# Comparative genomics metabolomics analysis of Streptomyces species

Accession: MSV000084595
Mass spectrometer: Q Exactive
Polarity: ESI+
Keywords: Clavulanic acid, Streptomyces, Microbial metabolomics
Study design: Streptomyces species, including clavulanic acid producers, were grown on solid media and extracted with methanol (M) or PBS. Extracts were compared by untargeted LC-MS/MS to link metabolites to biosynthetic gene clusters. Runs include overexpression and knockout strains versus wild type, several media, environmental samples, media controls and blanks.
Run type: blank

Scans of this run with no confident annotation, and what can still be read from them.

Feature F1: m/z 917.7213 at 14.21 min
79.0550:12[C6H7+] 81.0705:23[C6H9+] 83.0861:8[C6H11+] 87.9725:6 93.0704:13[C7H9+] 95.0861:23[C7H11+] 105.0702:8[C8H9+] 109.1018:11[C8H13+] 121.1015:7[C9H13+] 131.8716:5 135.1168:7[C10H15+] 234.8716:6 291.0505:6[C14H11O7+] 317.2089:20 594.0132:7 635.4620:8 637.4714:11 650.2991:6 720.2147:7 743.0463:7 917.7211:100[C57H98NaO7+ precursor]
Annotation: Ion formula probably C57H98NaO7+.

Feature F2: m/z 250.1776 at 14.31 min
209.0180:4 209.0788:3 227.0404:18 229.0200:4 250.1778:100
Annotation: Composition C13H25NNaO2+; not identified further. This ion alone may not settle the call.

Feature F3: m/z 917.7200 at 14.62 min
72.9064:4 79.0547:13[C6H7+] 81.0705:31[C6H9+] 83.0862:5[C6H11+] 91.0548:7[C7H7+] 93.0704:13[C7H9+] 95.0862:24[C7H11+] 97.1019:7[C7H13+] 105.0701:6[C8H9+] 107.0856:6[C8H11+] 109.1016:8[C8H13+] 121.1013:10[C9H13+] 123.1180:4[C9H15+] 135.1170:5[C10H15+] 149.1327:4[C11H17+] 228.0713:4 317.2088:21 635.4539:6 637.4769:6 666.9443:5 765.4095:5 917.7205:100[C57H98NaO7+ precursor]
Annotation: Ion formula probably C57H98NaO7+.

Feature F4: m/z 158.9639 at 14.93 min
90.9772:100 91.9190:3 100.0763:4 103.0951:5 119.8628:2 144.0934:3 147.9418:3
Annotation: Likely inorganic or metal-containing ion.

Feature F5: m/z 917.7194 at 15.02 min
79.0548:12[C6H7+] 81.0704:27[C6H9+] 82.9103:5 83.0861:9[C6H11+] 91.0547:7[C7H7+] 93.0702:12[C7H9+] 95.0860:22[C7H11+] 97.1014:6[C7H13+] 107.0858:6[C8H11+] 109.1015:10[C8H13+] 119.0857:7[C9H11+] 119.8478:5 121.1020:7[C9H13+] 123.8684:5 317.2095:9[C18H30NaO3+] 319.2241:5 373.3536:5 394.9532:5 637.4769:13 917.7191:100[C57H98NaO7+ precursor]
Annotation: Ion formula probably C57H98NaO7+.

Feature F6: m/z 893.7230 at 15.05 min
71.0863:4[C5H11+] 79.0549:29[C6H7+] 81.0704:46[C6H9+] 83.0863:10[C6H11+] 91.0548:18[C7H7+] 93.0705:33[C7H9+] 95.0860:46[C7H11+] 105.0702:10[C8H9+] 107.0859:21[C8H11+] 109.1016:14[C8H13+] 119.0857:8[C9H11+] 121.1013:24[C9H13+] 123.1174:6[C9H15+] 128.9623:5 131.0855:8[C10H11+] 133.1014:11[C10H13+] 135.1168:8[C10H15+] 145.1006:7 147.1170:7[C11H15+] 159.1182:5[C12H15+] 215.0376:5 261.2213:9 319.2215:8 358.9580:6 442.7104:5 595.4647:7 596.4724:16 597.4843:17 598.4948:29[C37H67NaO4+•] 613.4835:6[C37H66NaO5+] 636.5825:5[C42H77NaO2+•] 637.4775:6 893.7212:100[C55H98NaO7+ precursor]
Annotation: Ion formula probably C55H98NaO7+.

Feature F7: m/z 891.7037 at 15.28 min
79.0553:9[C6H7+] 81.0705:20[C6H9+] 83.0862:5[C6H11+] 91.1139:4 93.0709:8[C7H9+] 95.0864:14[C7H11+] 105.0707:4[C8H9+] 109.1018:6[C8H13+] 119.0866:5[C9H11+] 124.9704:3 160.8167:4 190.8774:3 233.8072:3 270.2011:3 273.9482:4 317.2096:21[C18H30NaO3+] 399.1480:3 611.4619:10 635.4600:7 783.3378:4 800.3238:4 891.7067:100[C55H96NaO7+ precursor]
Annotation: Ion formula probably C55H96NaO7+.

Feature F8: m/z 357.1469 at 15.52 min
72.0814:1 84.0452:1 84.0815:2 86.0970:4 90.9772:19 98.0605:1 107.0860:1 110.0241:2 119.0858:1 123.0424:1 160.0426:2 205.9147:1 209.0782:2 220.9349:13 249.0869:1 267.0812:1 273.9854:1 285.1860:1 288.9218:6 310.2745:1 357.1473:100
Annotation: Small ions: 110.0241 C5H4NO2+, 107.0860 C8H11+, 98.0605 C5H8NO+, 86.0970 C5H12N+, 84.0815 C5H10N+, 84.0452 C4H6NO+, 72.0814 C4H10N+. Often a marker: 86.0970 (leucine or isoleucine immonium); isomers are possible.

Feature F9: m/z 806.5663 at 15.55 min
71.0737:9 79.0549:6[C6H7+] 81.0705:18[C6H9+] 83.0860:6[C6H11+] 86.0970:62[C5H12N+] 91.0550:3 93.0703:6[C7H9+] 95.0861:16[C7H11+] 97.1020:3 107.0861:4[C8H11+] 109.1015:7[C8H13+] 121.1014:5[C9H13+] 123.1171:3 135.1173:4[C10H15+] 146.9818:100[C2H5NaO4P+] 601.5195:10[C37H70NaO4+] 623.5012:63 747.4940:41 806.5662:33[C44H82NNaO8P+ precursor]
Annotation: C44H82NNaO8P+; most likely C44H82NO8P as [M+Na]+. No structure assigned. Class: Glycerophospholipids.

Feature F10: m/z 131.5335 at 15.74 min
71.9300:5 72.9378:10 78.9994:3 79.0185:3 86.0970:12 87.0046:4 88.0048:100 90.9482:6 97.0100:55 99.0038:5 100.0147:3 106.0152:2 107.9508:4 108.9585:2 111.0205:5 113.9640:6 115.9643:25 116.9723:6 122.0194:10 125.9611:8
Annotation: Likely inorganic or metal-containing ion. A better scan would help confirm this.
